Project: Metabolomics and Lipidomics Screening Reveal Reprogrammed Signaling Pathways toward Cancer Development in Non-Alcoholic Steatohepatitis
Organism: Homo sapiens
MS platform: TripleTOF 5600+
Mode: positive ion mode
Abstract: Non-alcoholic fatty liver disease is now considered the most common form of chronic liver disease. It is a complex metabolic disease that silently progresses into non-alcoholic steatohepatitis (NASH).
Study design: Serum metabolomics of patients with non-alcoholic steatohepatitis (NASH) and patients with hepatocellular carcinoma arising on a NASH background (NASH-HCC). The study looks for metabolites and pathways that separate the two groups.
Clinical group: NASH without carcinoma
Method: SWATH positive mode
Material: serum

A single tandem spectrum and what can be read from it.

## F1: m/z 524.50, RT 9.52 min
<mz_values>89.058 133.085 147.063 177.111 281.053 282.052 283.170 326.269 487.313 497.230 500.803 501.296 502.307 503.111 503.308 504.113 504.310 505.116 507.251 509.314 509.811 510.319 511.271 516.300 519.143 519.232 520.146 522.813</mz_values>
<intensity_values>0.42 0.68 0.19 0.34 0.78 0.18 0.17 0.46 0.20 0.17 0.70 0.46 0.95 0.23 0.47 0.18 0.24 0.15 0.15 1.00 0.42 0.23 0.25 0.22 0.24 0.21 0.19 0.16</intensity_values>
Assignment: Likely siloxane background ion. A better scan would help confirm this. Confidence 0.93.
